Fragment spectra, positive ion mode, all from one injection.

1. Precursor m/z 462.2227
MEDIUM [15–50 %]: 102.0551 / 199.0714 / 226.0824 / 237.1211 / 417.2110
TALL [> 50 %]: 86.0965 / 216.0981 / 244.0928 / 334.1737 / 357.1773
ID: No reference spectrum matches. Ranked ion formulas (unconfirmed): C23H32N3O7+, score 0.46. By mass alone: 102.0551 C4H8NO2+, 86.0965 C5H12N+. Often a marker: 86.0965 (leucine or isoleucine immonium); isomers are possible. Retention 36 s.

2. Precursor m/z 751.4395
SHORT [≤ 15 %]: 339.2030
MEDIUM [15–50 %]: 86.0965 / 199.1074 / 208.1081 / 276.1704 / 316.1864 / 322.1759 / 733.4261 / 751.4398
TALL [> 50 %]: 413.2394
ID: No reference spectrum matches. Formula: undetermined. By mass alone: 86.0965 C5H12N+. Often a marker: 86.0965 (leucine or isoleucine immonium); isomers are possible. Retention 134 s.

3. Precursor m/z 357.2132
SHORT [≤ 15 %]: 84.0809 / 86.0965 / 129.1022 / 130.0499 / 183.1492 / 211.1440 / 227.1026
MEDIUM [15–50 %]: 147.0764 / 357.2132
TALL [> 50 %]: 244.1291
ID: Tentatively Ile-Pro-Gln, CCC(C)C(N)C(=O)N1CCCC1C(=O)NC(CCC(N)=O)C(=O)O or a related isomer (C16H28N4O5, [M+H]+). Estimated probability 0.53. Retention 45 s.
Chance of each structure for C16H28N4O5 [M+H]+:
  Ile-Pro-Gln, CCC(C)C(N)C(=O)N1CCCC1C(=O)NC(CCC(N)=O)C(=O)O: 38%
  Leu-Pro-Gln, CC(C)CC(N)C(=O)N1CCCC1C(=O)NC(CCC(N)=O)C(=O)O: 20%
  none of these: 42%
Annotated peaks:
  84.0809 C5H10N+
  86.0965 C5H12N+
  129.1022 C6H13N2O+
  130.0499 C5H8NO3+
  147.0764 C5H11N2O3+
  183.1492 C10H19N2O+
  211.1440 C11H19N2O2+
  227.1026 C10H15N2O4+
  244.1291 C10H18N3O4+
  357.2132 C16H29N4O5+ (precursor)

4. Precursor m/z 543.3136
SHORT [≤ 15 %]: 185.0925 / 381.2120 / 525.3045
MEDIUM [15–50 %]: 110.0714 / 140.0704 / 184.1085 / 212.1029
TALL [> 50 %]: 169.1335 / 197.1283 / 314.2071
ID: Ion C24H43N6O8+, likely [M+H]+ of C24H42N6O8; structure open. Class: Polypeptides. This scan alone may not settle the call. Estimated probability 0.93. Retention 111 s.
Chance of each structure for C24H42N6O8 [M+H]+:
  CC(C)C(NC(=O)C(NC(=O)C1CCCN1C(=O)C(NC(=O)C(N)CCC(N)=O)C(C)O)C(C)C)C(=O)O (in silico): 16%
  none of these: 84%
Annotated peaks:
  110.0714 C5H8N3+
  140.0704 C7H10NO2+
  169.1335 C9H17N2O+
  184.1085 C8H14N3O2+
  185.0925 C8H13N2O3+
  197.1283 C10H17N2O2+
  212.1029 C9H14N3O3+
  314.2071 C15H28N3O4+
  381.2120 C18H29N4O5+
  525.3045 C24H41N6O7+

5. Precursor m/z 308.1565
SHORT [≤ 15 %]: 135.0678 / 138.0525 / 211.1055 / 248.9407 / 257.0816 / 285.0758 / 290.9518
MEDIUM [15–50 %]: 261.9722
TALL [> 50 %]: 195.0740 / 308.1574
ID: Ion C13H23N3NaO4+, likely [M+Na]+ of C13H23N3O4; structure open. Estimated probability 0.88. Retention 65 s.
Annotated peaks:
  135.0678 C8H9NO+•
  138.0525 C5H9NNaO2+
  195.0740 C7H12N2NaO3+
  211.1055 C8H16N2NaO3+
  308.1574 C13H23N3NaO4+ (precursor)

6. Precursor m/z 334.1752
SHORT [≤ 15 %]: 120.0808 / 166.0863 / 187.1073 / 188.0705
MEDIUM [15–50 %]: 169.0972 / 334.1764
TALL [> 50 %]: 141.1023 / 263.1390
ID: Likely Ala-Pro-Phe, CC(N)C(=O)N1CCCC1C(=O)NC(Cc1ccccc1)C(=O)O or a close isomer (C17H23N3O4, [M+H]+). Estimated probability 0.74. Retention 115 s.
Chance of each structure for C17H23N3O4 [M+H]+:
  Ala-Pro-Phe, CC(N)C(=O)N1CCCC1C(=O)NC(Cc1ccccc1)C(=O)O: 74%
  none of these: 26%
Annotated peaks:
  120.0808 C8H10N+
  141.1023 C7H13N2O+
  166.0863 C9H12NO2+
  169.0972 C8H13N2O2+
  187.1073 C8H15N2O3+
  188.0705 C11H10NO2+
  263.1390 C14H19N2O3+
  334.1764 C17H24N3O4+ (precursor)

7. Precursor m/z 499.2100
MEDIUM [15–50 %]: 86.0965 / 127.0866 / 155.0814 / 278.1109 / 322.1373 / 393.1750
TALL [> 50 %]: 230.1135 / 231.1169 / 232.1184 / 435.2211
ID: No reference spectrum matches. Formula: undetermined. By mass alone: 155.0814 C7H11N2O2+, 127.0866 C6H11N2O+, 86.0965 C5H12N+. Often a marker: 86.0965 (leucine or isoleucine immonium); isomers are possible. Retention 99 s.

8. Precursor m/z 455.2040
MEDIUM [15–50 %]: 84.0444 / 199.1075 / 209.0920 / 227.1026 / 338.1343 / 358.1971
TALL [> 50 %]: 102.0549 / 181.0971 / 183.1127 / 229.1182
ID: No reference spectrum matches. Ranked ion formulas (unconfirmed): C21H31N2O9+, score 0.10. By mass alone: 102.0549 C4H8NO2+, 84.0444 C4H6NO+. Often a marker: 84.0444 (glutamate or glutamine fragment); isomers are possible. Retention 118 s.

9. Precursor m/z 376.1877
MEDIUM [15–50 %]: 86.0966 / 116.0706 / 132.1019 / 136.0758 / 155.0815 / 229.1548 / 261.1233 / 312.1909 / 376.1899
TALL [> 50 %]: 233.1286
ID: Best ion formula, uncertain: C19H26N3O5+. This scan alone may not settle the call. Estimated probability 0.75. Retention 91 s.
Annotated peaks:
  86.0966 C5H12N+
  116.0706 C5H10NO2+
  132.1019 C6H14NO2+
  136.0758 C8H10NO+
  155.0815 C7H11N2O2+
  229.1548 C11H21N2O3+
  233.1286 C13H17N2O2+
  261.1233 C14H17N2O3+
  376.1899 C19H26N3O5+ (precursor)

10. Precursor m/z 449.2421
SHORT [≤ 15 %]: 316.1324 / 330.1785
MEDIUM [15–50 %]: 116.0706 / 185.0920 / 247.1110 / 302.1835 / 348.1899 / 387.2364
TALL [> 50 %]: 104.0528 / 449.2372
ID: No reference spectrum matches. Formula: undetermined. By mass alone: 116.0706 C5H10NO2+. Retention 84 s.

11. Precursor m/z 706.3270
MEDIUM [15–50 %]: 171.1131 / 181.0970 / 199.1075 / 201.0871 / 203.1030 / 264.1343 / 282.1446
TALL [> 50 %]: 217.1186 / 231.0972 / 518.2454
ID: Ion C28H48N7O14+, likely [M+H]+ of C28H47N7O14; structure open. Estimated probability 0.77. Retention 36 s.
Annotated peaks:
  171.1131 C8H15N2O2+
  181.0970 C9H13N2O2+
  199.1075 C9H15N2O3+
  201.0871 C8H13N2O4+
  217.1186 C9H17N2O4+
  231.0972 C9H15N2O5+
  264.1343 C13H18N3O3+
  282.1446 C13H20N3O4+

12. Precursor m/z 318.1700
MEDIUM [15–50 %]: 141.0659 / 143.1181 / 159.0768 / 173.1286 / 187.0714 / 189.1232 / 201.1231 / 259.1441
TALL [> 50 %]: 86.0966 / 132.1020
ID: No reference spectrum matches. Formula: undetermined. By mass alone: 173.1286 C8H17N2O2+, 143.1181 C7H15N2O+, 141.0659 C6H9N2O2+, 132.1020 C6H14NO2+, 86.0966 C5H12N+. Often a marker: 86.0966 (leucine or isoleucine immonium); isomers are possible. Retention 56 s.

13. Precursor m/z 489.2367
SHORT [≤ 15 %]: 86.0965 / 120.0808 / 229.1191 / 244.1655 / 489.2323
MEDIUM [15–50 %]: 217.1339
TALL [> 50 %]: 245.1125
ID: Best ion formula, uncertain: C21H37N4O7S+. This scan alone may not settle the call. Estimated probability 0.69. Retention 124 s.
Annotated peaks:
  86.0965 C5H12N+
  120.0808 C8H10N+
  217.1339 C13H17N2O+
  229.1191 C10H17N2O4+
  244.1655 C11H22N3O3+
  245.1125 C10H17N2O5+
  489.2323 C21H37N4O7S+ (precursor)

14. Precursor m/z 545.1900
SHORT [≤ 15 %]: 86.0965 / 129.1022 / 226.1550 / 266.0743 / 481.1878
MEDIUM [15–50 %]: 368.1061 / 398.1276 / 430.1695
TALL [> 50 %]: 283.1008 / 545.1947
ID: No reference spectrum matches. Formula: undetermined. By mass alone: 129.1022 C6H13N2O+, 86.0965 C5H12N+. Often a marker: 86.0965 (leucine or isoleucine immonium); isomers are possible. Retention 91 s.

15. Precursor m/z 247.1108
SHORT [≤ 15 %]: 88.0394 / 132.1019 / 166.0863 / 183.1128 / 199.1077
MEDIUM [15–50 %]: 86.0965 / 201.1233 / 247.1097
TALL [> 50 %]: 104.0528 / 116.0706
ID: Likely Methionylproline, CSCCC(N)C(=O)N1CCCC1C(=O)O or a close isomer (C10H18N2O3S, [M+H]+). Estimated probability 0.70. Retention 39 s.
Chance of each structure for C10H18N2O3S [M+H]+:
  Methionylproline, CSCCC(N)C(=O)N1CCCC1C(=O)O: 70%
  none of these: 30%
Annotated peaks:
  86.0965 C5H12N+
  88.0394 C3H6NO2+
  104.0528 C4H10NS+
  116.0706 C5H10NO2+
  132.1019 C6H14NO2+
  166.0863 C9H12NO2+
  183.1128 C9H15N2O2+
  199.1077 C9H15N2O3+
  201.1233 C9H17N2O3+
  247.1097 C10H19N2O3S+ (precursor)

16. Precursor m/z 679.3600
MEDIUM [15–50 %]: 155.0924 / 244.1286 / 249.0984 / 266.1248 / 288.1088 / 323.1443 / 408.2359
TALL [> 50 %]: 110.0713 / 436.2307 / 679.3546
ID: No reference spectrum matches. Formula: undetermined. By mass alone: 155.0924 C6H11N4O+, 110.0713 C5H8N3+. Often a marker: 110.0713 (histidine immonium); isomers are possible. Retention 71 s.

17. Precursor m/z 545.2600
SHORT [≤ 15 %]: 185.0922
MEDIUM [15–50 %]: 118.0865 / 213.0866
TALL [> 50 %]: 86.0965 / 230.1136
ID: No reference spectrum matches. Ranked ion formulas (unconfirmed): C27H37N4O8+, score 0.11. By mass alone: 118.0865 C5H12NO2+, 86.0965 C5H12N+. Often a marker: 86.0965 (leucine or isoleucine immonium); isomers are possible. Retention 82 s.

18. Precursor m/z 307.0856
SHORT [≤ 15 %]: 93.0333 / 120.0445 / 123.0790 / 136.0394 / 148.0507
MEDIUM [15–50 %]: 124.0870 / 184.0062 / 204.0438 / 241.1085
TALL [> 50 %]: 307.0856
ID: [M+H]+ of C13H14N4O3S, probably Cc1cc(C)nc(NS(=O)(=O)c2ccc(NC=O)cc2)n1. Class: Benzene and substituted derivatives. Estimated probability 0.73. Retention 121 s.
Chance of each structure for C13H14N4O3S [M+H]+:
  Cc1cc(C)nc(NS(=O)(=O)c2ccc(NC=O)cc2)n1: 73%
  none of these: 27%
Annotated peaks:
  93.0333 C6H5O+
  120.0445 C7H6NO+ (*c1ccc(NC=O)cc1)
  123.0790 C6H9N3+•
  124.0870 C6H10N3+ (*Nc1nc(C)cc(C)n1)
  136.0394 C7H6NO2+
  148.0507 C7H6N3O+
  184.0062 C7H6NO3S+ (*S(=O)(=O)c1ccc(NC=O)cc1)
  204.0438 C6H10N3O3S+
  241.1085 C13H13N4O+
  307.0856 C13H15N4O3S+ (precursor)

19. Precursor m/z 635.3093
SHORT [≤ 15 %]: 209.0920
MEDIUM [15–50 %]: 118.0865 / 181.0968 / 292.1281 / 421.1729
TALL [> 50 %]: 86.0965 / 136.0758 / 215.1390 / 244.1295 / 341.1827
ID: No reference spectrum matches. Formula: undetermined. By mass alone: 136.0758 C8H10NO+, 118.0865 C5H12NO2+, 86.0965 C5H12N+. Often a marker: 136.0758 (tyrosine immonium), 86.0965 (leucine or isoleucine immonium); isomers are possible. Retention 110 s.

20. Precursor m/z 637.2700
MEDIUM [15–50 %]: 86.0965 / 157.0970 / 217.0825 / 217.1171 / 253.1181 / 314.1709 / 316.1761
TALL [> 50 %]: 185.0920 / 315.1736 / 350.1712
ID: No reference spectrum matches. Formula: undetermined. By mass alone: 157.0970 C7H13N2O2+, 86.0965 C5H12N+. Often a marker: 86.0965 (leucine or isoleucine immonium); isomers are possible. Retention 132 s.

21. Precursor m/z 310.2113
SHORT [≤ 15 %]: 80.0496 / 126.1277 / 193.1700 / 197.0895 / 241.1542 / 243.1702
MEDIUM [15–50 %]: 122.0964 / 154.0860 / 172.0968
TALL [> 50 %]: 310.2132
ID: Ion C16H28N3O3+, likely [M+H]+ of C16H27N3O3; structure open. Estimated probability 0.72. Retention 110 s.
Chance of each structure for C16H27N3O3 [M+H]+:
  O=C(O)CCC(=O)NCCCCNCCCCn1cccc1 (in silico): 16%
  none of these: 84%
Annotated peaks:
  80.0496 C5H6N+
  122.0964 C8H12N+
  126.1277 C8H16N+
  154.0860 C8H12NO2+
  172.0968 C8H14NO3+
  193.1700 C12H21N2+
  241.1542 C12H21N2O3+
  243.1702 C12H23N2O3+
  310.2132 C16H28N3O3+ (precursor)

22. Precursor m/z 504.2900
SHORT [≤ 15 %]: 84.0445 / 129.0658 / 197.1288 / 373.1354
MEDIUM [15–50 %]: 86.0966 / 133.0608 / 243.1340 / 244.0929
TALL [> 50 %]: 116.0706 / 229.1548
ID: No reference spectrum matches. Formula: undetermined. By mass alone: 129.0658 C5H9N2O2+, 116.0706 C5H10NO2+, 86.0966 C5H12N+, 84.0445 C4H6NO+. Retention 82 s.

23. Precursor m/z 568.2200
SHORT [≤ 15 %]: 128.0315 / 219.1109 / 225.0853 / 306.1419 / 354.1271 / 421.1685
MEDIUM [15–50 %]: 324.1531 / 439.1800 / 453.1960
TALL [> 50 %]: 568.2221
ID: Ion C22H35N5NaO11+, likely [M+Na]+ of C22H35N5O11; structure open. Estimated probability 0.89. Retention 41 s.
Chance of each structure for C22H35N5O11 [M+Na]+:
  CC(C)C(NC(=O)C(N)CC(=O)O)C(=O)N1CCCC1C(=O)NC(CO)C(=O)NC(CCC(=O)O)C(=O)O (in silico): 12%
  none of these: 88%
Annotated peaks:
  128.0315 C3H7NNaO3+
  219.1109 C10H16N2NaO2+
  225.0853 C8H14N2NaO4+
  324.1531 C13H23N3NaO5+
  354.1271 C13H21N3NaO7+
  439.1800 C17H28N4NaO8+
  453.1960 C18H30N4NaO8+
  568.2221 C22H35N5NaO11+ (precursor)

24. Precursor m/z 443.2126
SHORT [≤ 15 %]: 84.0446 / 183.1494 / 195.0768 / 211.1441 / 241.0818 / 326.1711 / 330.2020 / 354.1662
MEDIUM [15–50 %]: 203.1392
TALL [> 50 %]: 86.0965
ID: Best ion formula, uncertain: C19H31N4O8+. Estimated probability 0.83. Retention 113 s.
Annotated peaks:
  84.0446 C4H6NO+
  86.0965 C5H12N+
  183.1494 C10H19N2O+
  195.0768 C9H11N2O3+
  203.1392 C9H19N2O3+
  211.1441 C11H19N2O2+
  241.0818 C10H13N2O5+
  326.1711 C15H24N3O5+
  330.2020 C15H28N3O5+
  354.1662 C16H24N3O6+

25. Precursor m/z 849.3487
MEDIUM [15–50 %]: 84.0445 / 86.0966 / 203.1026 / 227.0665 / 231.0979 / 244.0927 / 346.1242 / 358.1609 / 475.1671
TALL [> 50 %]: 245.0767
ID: Ion C33H53N8O18+, likely [M+H]+ of C33H52N8O18; structure open. Estimated probability 0.86. Retention 95 s.
Annotated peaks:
  84.0445 C4H6NO+
  86.0966 C5H12N+
  203.1026 C8H15N2O4+
  227.0665 C9H11N2O5+
  244.0927 C9H14N3O5+
  245.0767 C9H13N2O6+
  346.1242 C13H20N3O8+

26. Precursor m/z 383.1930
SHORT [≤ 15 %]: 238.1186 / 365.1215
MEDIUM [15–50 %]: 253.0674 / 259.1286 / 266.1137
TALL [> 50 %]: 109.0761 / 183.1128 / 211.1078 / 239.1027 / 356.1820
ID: Ion C17H27N4O6+, likely [M+H]+ of C17H26N4O6; structure open. Estimated probability 0.71. Retention 142 s.
Annotated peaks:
  109.0761 C6H9N2+
  183.1128 C9H15N2O2+
  211.1078 C10H15N2O3+
  238.1186 C11H16N3O3+
  239.1027 C11H15N2O4+
  259.1286 C11H19N2O5+
  266.1137 C12H16N3O4+
  356.1820 C16H26N3O6+

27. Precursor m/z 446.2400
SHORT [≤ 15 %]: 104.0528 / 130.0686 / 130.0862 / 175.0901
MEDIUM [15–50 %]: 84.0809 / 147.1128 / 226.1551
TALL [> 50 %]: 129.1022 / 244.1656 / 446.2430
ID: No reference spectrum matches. Ranked ion formulas (unconfirmed): C22H32N5O5+, score 0.12. By mass alone: 147.1128 C6H15N2O2+, 130.0862 C6H12NO2+, 129.1022 C6H13N2O+, 84.0809 C5H10N+. Often a marker: 84.0809 (lysine or pipecolate immonium); isomers are possible. Retention 35 s.

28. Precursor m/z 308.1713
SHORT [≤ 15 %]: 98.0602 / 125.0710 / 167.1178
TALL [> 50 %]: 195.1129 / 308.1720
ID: Ion C14H22N5O3+, likely [M+H]+ of C14H21N5O3; structure open. This scan alone may not settle the call. Estimated probability 0.76. Retention 37 s.
Annotated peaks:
  98.0602 C5H8NO+
  125.0710 C6H9N2O+
  167.1178 C9H15N2O+
  195.1129 C10H15N2O2+
  308.1720 C14H22N5O3+ (precursor)

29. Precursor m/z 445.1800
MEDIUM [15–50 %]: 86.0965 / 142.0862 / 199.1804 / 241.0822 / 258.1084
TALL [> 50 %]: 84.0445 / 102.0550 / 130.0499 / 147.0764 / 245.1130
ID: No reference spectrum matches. Ranked ion formulas (unconfirmed): C17H30N2NaO10+, score 0.09. By mass alone: 147.0764 C5H11N2O3+, 142.0862 C7H12NO2+, 130.0499 C5H8NO3+, 102.0550 C4H8NO2+, 86.0965 C5H12N+, 84.0445 C4H6NO+. Often a marker: 86.0965 (leucine or isoleucine immonium), 84.0445 (glutamate or glutamine fragment); isomers are possible. Retention 92 s.

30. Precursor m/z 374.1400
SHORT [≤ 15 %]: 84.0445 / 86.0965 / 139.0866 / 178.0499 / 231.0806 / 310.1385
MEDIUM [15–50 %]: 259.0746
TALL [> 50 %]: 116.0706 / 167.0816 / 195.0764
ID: Ion C15H24N3O6S+, likely [M+H]+ of C15H23N3O6S; structure open. Estimated probability 0.77. Retention 41 s.
Chance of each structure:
  CS(=O)CCC(NC(=O)C1CCC(=O)N1)C(=O)N1CCCC1C(=O)O as [M+H]+ (in silico): 13%
  CS(=O)CCC(NC(=O)C(N)CCC(=O)O)C(=O)N1CCCC1C(=O)O as [M+H-H2O]+ (in silico): 6%
  none of these: 81%
Annotated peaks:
  84.0445 C4H6NO+
  86.0965 C5H12N+
  116.0706 C5H10NO2+
  139.0866 C7H11N2O+
  167.0816 C8H11N2O2+
  178.0499 C9H8NO3+
  195.0764 C9H11N2O3+
  231.0806 C9H15N2O3S+
  259.0746 C10H15N2O4S+
  310.1385 C14H20N3O5+

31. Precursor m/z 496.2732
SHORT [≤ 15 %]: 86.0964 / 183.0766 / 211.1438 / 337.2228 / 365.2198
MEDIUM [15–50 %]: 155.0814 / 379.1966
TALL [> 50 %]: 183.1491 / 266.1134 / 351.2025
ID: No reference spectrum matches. Formula: undetermined. By mass alone: 155.0814 C7H11N2O2+, 86.0964 C5H12N+. Retention 146 s.

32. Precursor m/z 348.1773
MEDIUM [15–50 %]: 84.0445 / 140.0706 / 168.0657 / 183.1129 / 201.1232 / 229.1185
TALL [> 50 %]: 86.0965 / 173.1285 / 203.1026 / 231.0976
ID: Ion C14H26N3O7+, likely [M+H]+ of C14H25N3O7; structure open. Estimated probability 0.99. Retention 34 s.
Chance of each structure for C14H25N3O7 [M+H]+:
  Thr-Glu-Val, CC(C)C(NC(=O)C(CCC(=O)O)NC(=O)C(N)C(C)O)C(=O)O: 16%
  Ile-Asp-Thr, CCC(C)C(N)C(=O)NC(CC(=O)O)C(=O)NC(C(=O)O)C(C)O: 3%
  none of these: 81%
Annotated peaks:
  84.0445 C4H6NO+
  86.0965 C5H12N+
  140.0706 C7H10NO2+
  168.0657 C8H10NO3+
  173.1285 C8H17N2O2+
  183.1129 C9H15N2O2+
  201.1232 C9H17N2O3+
  203.1026 C8H15N2O4+
  229.1185 C10H17N2O4+
  231.0976 C9H15N2O5+

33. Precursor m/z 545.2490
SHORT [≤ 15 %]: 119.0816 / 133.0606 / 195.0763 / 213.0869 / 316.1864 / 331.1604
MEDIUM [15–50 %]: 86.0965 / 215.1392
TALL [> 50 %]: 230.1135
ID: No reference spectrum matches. Formula: undetermined. By mass alone: 119.0816 C4H11N2O2+, 86.0965 C5H12N+. Often a marker: 86.0965 (leucine or isoleucine immonium); isomers are possible. Retention 65 s.

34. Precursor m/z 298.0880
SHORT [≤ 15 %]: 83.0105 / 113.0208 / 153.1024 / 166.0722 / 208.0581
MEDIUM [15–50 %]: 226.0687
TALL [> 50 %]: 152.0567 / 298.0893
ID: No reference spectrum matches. Formula: undetermined. By mass alone: 166.0722 C6H8N5O+. Retention 33 s.

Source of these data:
Listed for the study as a whole: Pseudomonas, Bacillus
Acquired on: Q Exactive
Medium: LB
Time: 96 hours
Project: Pseud Bac timecourse
MassIVE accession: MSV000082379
